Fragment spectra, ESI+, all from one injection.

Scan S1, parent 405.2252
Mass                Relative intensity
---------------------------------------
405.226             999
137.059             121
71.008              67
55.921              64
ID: Ion formula probably C21H34NaO6+. A better scan would help confirm this. RT 5.2 min.

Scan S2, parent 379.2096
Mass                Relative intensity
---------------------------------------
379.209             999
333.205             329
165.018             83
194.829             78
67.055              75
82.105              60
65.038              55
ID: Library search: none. No formula scored well. Losses from the precursor: CH2O2 to 333.205. Low-mass fragments fit 165.018 C8H5O4+. RT 5.2 min.

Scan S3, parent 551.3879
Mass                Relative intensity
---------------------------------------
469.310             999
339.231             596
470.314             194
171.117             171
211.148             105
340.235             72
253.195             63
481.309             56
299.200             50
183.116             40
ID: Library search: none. Candidate ion formulas, none certain: C31H55N2O4S+ (71% of fragment height). RT 5.2 min.

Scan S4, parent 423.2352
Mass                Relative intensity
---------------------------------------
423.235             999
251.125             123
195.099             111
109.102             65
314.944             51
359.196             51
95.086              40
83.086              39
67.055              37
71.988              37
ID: Ion formula probably C21H36NaO7+. RT 5.3 min.

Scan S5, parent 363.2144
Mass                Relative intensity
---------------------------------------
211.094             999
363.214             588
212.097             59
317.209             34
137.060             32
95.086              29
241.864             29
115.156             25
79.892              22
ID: Ion formula probably C19H32NaO5+. Possibly formed in the source. RT 5.3 min.

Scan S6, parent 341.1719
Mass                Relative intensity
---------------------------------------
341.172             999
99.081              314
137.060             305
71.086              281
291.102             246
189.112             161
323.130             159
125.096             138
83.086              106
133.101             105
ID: Ion formula probably C19H26NaO4+. A better scan would help confirm this. RT 5.3 min.

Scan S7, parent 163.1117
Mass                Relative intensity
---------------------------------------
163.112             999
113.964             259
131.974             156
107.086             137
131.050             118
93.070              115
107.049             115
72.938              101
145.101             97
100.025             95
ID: Ion formula C11H15O+; adduct and structure open. RT 5.3 min.

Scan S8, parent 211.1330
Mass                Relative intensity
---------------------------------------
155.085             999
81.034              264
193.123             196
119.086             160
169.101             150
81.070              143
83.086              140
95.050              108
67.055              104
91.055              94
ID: Fragments: 193.123 C12H17O2+, 119.086 C9H11+, 95.050 C6H7O+, 83.086 C6H11+, 81.070 C6H9+, 81.034 C5H5O+. Ion formula C12H19O3+; adduct and structure open. RT 5.4 min.

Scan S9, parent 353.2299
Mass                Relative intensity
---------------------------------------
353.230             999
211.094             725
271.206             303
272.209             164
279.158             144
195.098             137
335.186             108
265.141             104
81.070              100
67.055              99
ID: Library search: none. No formula scored well. Low-mass fragments fit 81.070 C6H9+, 67.055 C5H7+. RT 5.4 min.

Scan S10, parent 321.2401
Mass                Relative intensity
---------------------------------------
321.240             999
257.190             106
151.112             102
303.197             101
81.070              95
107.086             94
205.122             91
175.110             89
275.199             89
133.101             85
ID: Ion formula C18H34NaO3+; adduct and structure open. This ion alone may not settle the call. RT 5.4 min.

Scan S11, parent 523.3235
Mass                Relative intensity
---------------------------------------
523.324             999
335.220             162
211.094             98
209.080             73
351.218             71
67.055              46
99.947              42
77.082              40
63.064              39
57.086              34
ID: C27H48NaO8+; most likely C27H48O8 as [M+Na]+. No structure assigned. A better scan would help confirm this. RT 5.4 min.

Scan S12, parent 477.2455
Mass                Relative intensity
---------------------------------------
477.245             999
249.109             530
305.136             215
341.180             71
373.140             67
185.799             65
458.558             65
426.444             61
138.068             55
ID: Ion formula probably C24H38NaO8+. RT 5.4 min.

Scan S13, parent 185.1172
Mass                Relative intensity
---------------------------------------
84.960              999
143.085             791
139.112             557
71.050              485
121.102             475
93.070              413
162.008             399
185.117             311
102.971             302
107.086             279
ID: Ion formula C10H17O3+; adduct and structure open. RT 5.4 min.
Structure candidates, most likely first: Sebacic acid, O=C(O)CCCCCCCCC(=O)O as [M+H-H2O]+, p=28%; oxacycloundecane-2,4-dione, O=C1CCCCCCCOC(=O)C1 as [M+H]+, p=9%; oxacycloundecane-2,3-dione, O=C1CCCCCCCCOC1=O as [M+H]+, p=3%; not listed, p=60%

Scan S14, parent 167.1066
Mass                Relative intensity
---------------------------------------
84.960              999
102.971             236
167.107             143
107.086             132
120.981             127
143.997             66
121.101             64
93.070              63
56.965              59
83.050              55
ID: Ion formula C10H15O2+; adduct and structure open. Much of the strong signal is not assigned to this ion. RT 5.5 min.

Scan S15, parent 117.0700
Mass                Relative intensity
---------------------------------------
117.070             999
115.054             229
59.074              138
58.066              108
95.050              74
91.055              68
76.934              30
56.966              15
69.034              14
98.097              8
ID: Ion formula C9H9+; adduct and structure open. Possibly formed in the source. RT 5.5 min.

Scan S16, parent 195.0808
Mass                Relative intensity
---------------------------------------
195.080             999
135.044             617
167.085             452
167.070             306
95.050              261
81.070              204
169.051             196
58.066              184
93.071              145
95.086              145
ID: Assigned ions: 167.085 C13H11+, 95.050 C6H7O+. Ion formula probably C14H11O+. RT 5.5 min.

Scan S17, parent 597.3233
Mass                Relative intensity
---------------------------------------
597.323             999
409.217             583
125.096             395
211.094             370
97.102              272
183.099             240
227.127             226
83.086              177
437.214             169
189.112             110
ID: Peaks explained: 211.094 C9H16NaO4+, 125.096 C8H13O+. Ion formula probably C29H50NaO11+. RT 5.5 min.

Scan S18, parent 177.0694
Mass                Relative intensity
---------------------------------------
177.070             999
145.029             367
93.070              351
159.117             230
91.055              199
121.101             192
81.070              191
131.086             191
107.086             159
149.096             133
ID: Ion formula probably C14H9+. This ion alone may not settle the call. RT 5.5 min.

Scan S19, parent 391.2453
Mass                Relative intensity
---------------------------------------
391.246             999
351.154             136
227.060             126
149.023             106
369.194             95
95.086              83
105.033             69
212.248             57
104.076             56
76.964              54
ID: Ion formula probably C21H36NaO5+. This ion alone may not settle the call. RT 5.5 min.

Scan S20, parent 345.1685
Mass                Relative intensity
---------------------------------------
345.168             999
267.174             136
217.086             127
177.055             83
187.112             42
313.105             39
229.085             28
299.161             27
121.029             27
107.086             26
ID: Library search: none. No formula scored well. Low-mass fragments fit 107.086 C8H11+. RT 5.6 min.

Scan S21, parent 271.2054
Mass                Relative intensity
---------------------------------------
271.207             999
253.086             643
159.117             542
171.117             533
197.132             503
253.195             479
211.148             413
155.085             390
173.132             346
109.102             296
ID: Main product ions: 253.195 C19H25+, 197.132 C15H17+, 171.117 C13H15+, 159.117 C12H15+. Ion formula C19H27O+; adduct and structure open. RT 5.6 min.

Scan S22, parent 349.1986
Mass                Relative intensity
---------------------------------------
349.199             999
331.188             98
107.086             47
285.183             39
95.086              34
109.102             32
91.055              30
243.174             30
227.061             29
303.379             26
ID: Ion formula probably C18H30NaO5+. RT 5.6 min.

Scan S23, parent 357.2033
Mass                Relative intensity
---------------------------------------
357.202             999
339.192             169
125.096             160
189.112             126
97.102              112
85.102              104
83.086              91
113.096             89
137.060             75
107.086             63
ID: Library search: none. No formula scored well. Low-mass fragments fit 125.096 C8H13O+, 97.102 C7H13+, 85.102 C6H13+. RT 5.6 min.

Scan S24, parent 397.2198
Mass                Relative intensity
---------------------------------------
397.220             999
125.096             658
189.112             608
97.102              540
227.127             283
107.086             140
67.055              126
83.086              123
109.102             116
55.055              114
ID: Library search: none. Candidate ion formulas, none certain: C19H34NaO7+ (70% of fragment height). Low-mass fragments fit 125.096 C8H13O+, 107.086 C8H11+, 97.102 C7H13+. RT 5.6 min.

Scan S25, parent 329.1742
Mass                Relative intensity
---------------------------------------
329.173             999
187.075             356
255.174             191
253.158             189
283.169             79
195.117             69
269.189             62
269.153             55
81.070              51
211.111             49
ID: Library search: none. No formula scored well. Losses from the precursor: CH2O2 to 283.169, C2H4O2 to 269.153, C2H2O3 to 255.174. Low-mass fragments fit 81.070 C6H9+. RT 5.6 min.

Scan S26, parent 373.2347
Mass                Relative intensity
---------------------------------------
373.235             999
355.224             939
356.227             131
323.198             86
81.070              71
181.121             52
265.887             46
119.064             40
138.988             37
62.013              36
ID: C21H34NaO4+; most likely C21H34O4 as [M+Na]+. No structure assigned. RT 5.7 min.

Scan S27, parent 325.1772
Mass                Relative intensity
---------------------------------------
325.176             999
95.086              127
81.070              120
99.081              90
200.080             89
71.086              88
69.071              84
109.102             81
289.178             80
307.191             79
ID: Main product ions: 109.102 C8H13+, 99.081 C6H11O+, 95.086 C7H11+, 81.070 C6H9+, 71.086 C5H11+, 69.071 C5H9+. Ion formula probably C19H26NaO3+. RT 5.7 min.
Structure candidates for C19H26O3 [M+Na]+, most likely first: formestane, CC12CCC3C(CCC4=C(O)C(=O)CCC43C)C1CCC2=O, p=36%; not listed, p=64%

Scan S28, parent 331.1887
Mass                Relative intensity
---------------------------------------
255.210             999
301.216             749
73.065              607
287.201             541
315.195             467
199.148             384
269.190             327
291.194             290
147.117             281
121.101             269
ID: Ion formula probably C18H28NaO4+. A better scan would help confirm this. RT 5.7 min.

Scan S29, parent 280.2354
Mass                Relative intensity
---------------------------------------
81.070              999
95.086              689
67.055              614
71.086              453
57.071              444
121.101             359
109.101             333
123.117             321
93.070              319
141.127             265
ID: Ion formula probably C18H31O2+. What was isolated is the M+1 isotope of that ion. RT 5.7 min.

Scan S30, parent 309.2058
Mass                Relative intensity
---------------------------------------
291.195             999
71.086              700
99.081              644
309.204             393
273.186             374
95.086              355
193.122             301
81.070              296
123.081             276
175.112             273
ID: Fragment formulas: 291.195 C18H27O3+, 99.081 C6H11O+, 71.086 C5H11+. A weak lead: FA 18:4;O2, C18H28O4, [M+H]+. RT 5.8 min.

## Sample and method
Instrument: Q Exactive
Method: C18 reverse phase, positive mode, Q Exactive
Run type: blank
Title: ONR Primary - Stool and Plasma
